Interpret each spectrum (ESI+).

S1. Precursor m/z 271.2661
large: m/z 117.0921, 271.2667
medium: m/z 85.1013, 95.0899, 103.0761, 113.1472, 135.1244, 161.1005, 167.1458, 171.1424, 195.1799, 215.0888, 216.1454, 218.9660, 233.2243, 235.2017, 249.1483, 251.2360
Ion formula probably C17H35O2+. Some main peaks are unassigned, so the spectrum may be mixed. Retention 7.9 min.

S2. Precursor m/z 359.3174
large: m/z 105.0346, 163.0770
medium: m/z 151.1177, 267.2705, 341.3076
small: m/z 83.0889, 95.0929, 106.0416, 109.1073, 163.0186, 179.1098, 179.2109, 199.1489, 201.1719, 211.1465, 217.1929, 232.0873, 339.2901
Ion formula probably C21H43O4+. Retention 7.9 min.

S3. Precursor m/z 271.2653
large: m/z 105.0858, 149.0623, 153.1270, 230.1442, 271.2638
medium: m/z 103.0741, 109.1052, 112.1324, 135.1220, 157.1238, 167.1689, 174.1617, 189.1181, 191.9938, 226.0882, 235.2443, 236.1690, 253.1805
Ion formula probably C17H35O2+. Some main peaks are unassigned, so the spectrum may be mixed. Retention 7.9 min.

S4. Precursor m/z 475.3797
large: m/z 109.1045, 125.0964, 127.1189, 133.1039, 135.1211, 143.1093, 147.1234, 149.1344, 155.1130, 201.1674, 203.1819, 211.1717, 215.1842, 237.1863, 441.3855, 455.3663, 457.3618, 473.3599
Composition C30H51O4+; not identified further. This ion alone may not settle the call. Retention 7.9 min.

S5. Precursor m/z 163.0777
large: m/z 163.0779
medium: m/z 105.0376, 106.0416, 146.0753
Composition C10H11O2+; not identified further. This scan alone may not settle the call. Confidence 0.93. Retention 7.9 min.
Structure candidates, most likely first: Allyl benzoate, C=CCOC(=O)c1ccccc1 as [M+H]+ (0.23) | Benzoylacetone, CC(=O)CC(=O)c1ccccc1 as [M+H]+ (0.19) | 3-hydroxypropyl benzoate, O=C(OCCCO)c1ccccc1 as [M+H-H2O]+ (0.03) | cyclopropyl benzoate, O=C(OC1CC1)c1ccccc1 as [M+H]+ (0.03) | none of these (0.52)

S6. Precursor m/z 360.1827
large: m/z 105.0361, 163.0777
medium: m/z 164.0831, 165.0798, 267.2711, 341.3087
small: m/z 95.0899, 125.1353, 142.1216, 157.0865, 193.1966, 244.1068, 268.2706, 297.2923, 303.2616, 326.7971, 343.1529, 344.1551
Ion formula probably C20H26NO5+. Confidence 0.59. Retention 7.9 min.
Peak formulas, by exact mass: 344.1551 = C19H22NO5+ (loss of CH4) | 163.0777 = C10H11O2+ | 157.0865 = C8H13O3+ | 105.0361 = C7H5O+

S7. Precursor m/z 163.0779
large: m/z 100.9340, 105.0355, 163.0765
Ion formula probably C10H11O2+. This scan alone may not settle the call. Confidence 0.87. Retention 8.0 min.
Structure candidates, most likely first: Allyl benzoate, C=CCOC(=O)c1ccccc1 as [M+H]+ (0.23) | Benzoylacetone, CC(=O)CC(=O)c1ccccc1 as [M+H]+ (0.19) | 3-hydroxypropyl benzoate, O=C(OCCCO)c1ccccc1 as [M+H-H2O]+ (0.03) | cyclopropyl benzoate, O=C(OC1CC1)c1ccccc1 as [M+H]+ (0.03) | none of these (0.52)
Peak formulas, by exact mass: 163.0765 = C10H11O2+ (precursor) | 105.0355 = C7H5O+ (loss of C3H6O)

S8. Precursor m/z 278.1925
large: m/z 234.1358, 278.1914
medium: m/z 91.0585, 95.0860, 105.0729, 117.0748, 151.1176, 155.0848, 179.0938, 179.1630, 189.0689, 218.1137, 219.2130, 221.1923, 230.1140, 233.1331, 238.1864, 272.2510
Composition C20H24N+; not identified further. Some main peaks are unassigned, so the spectrum may be mixed. Retention 8.0 min.

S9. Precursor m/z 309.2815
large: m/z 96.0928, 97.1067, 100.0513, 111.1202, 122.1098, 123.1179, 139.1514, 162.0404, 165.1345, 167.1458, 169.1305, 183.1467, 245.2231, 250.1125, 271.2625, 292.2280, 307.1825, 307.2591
Ion formula probably C20H37O2+. Some main peaks are unassigned, so the spectrum may be mixed. Retention 8.0 min.

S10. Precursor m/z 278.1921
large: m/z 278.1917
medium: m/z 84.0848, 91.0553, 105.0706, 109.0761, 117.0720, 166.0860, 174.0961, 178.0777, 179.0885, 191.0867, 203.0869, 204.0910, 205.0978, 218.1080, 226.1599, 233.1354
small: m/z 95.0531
Composition C20H24N+; not identified further. Retention 8.1 min.

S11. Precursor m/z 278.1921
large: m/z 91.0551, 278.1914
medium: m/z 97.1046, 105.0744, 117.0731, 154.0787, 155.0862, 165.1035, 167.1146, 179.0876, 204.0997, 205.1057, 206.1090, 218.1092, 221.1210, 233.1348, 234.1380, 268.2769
Composition C20H24N+; not identified further. Retention 8.2 min.

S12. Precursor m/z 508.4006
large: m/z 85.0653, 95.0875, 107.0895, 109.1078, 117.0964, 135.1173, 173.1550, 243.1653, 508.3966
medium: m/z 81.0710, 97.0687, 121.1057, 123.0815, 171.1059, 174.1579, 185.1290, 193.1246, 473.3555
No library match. Formula: undetermined. Small ions: 95.0875 C7H11+, 81.0710 C6H9+. Retention 8.2 min.

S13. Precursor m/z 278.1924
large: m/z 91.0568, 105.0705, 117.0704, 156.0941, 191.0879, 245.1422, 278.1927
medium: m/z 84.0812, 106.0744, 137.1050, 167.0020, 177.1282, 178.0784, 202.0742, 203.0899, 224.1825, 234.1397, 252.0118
Composition C20H24N+; not identified further. Retention 8.3 min.

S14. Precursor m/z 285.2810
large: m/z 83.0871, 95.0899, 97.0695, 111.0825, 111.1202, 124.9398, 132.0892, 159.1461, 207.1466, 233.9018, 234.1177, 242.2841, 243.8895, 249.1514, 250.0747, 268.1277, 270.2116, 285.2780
Ion formula probably C18H37O2+. Some main peaks are unassigned, so the spectrum may be mixed. Retention 8.3 min.

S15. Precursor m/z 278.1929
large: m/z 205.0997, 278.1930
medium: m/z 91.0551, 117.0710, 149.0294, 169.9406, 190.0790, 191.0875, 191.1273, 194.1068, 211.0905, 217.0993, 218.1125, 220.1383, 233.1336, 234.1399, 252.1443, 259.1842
Ion formula probably C20H24N+. Retention 8.4 min.

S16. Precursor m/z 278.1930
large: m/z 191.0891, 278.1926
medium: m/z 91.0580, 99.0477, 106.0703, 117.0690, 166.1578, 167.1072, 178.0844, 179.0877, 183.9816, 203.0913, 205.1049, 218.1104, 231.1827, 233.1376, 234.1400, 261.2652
Composition C20H24N+; not identified further. Retention 8.5 min.

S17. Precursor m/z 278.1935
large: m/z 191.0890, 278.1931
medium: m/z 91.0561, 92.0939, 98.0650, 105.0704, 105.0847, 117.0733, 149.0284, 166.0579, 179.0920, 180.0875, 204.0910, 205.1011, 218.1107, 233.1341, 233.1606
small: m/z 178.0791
Composition C20H24N+; not identified further. Retention 8.5 min.

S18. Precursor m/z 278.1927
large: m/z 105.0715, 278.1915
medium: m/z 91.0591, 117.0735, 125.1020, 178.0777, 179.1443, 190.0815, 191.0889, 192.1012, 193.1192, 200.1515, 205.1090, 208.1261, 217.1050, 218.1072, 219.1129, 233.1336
Composition C20H24N+; not identified further. Retention 8.5 min.

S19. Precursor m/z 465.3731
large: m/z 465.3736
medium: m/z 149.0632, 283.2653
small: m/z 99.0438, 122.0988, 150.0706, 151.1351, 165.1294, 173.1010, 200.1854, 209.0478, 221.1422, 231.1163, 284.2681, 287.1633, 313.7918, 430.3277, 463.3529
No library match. Formula: undetermined. Small ions: 122.0988 C8H12N+. Retention 8.8 min.

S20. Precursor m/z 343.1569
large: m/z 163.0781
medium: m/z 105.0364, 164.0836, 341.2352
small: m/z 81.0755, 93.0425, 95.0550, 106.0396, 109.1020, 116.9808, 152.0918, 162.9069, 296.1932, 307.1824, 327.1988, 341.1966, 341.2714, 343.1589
[M+H]+ of C20H22O5; a weak lead is Di(propylene glycol) dibenzoate, CC(COCC(C)OC(=O)c1ccccc1)OC(=O)c1ccccc1 or something close to it. This scan alone may not settle the call. Confidence 0.69. Retention 8.8 min.
Structure candidates for C20H22O5 [M+H]+, most likely first: Di(propylene glycol) dibenzoate, CC(COCC(C)OC(=O)c1ccccc1)OC(=O)c1ccccc1 (0.35) | 3-(3-benzoyloxypropoxy)propyl benzoate, O=C(OCCCOCCCOC(=O)c1ccccc1)c1ccccc1 (0.07) | 2-(2-benzoyloxypropoxy)propyl benzoate, CC(COC(=O)c1ccccc1)OCC(C)OC(=O)c1ccccc1 (0.06) | none of these (0.52)
Peak formulas, by exact mass: 343.1589 = C20H23O5+ (precursor) | 163.0781 = C10H11O2+ | 109.1020 = C8H13+

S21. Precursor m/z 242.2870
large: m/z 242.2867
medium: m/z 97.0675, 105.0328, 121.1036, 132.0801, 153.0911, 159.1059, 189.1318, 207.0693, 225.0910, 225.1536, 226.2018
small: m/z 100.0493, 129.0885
Ion formula probably C16H36N+. This scan alone may not settle the call. Retention 8.9 min.

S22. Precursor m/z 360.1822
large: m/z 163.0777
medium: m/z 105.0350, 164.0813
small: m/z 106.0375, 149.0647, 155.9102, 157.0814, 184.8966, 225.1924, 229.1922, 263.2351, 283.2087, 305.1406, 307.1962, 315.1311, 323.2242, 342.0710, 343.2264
Ion formula probably C20H26NO5+. This scan alone may not settle the call. Confidence 0.85. Retention 9.0 min.
Peak formulas, by exact mass: 305.1406 = C17H21O5+ (loss of C3H5N) | 163.0777 = C10H11O2+ | 105.0350 = C7H5O+

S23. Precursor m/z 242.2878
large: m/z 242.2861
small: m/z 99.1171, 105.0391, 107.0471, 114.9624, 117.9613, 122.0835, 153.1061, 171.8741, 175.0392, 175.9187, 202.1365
Ion formula probably C16H36N+. This scan alone may not settle the call. Retention 9.1 min.

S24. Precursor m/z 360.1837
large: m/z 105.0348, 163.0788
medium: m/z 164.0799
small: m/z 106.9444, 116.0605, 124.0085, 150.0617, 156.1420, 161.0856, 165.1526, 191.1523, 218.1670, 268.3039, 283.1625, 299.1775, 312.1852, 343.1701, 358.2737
Composition C20H26NO5+; not identified further. This scan alone may not settle the call. Some main peaks are unassigned, so the spectrum may be mixed. Retention 9.4 min.

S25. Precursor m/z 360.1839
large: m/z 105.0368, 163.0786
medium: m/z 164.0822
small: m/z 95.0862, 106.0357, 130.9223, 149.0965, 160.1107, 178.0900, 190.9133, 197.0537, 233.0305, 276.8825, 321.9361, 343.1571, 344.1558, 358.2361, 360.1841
Composition C20H26NO5+; not identified further. This scan alone may not settle the call. Some main peaks are unassigned, so the spectrum may be mixed. Retention 9.4 min.

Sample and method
Source: Homo sapiens
MS platform: maXis
Preparation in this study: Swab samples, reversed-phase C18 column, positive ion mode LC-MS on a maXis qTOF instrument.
Material: swab, ear
Method: C18 column, positive mode, maXis
Data set: Surferbiome Morocco
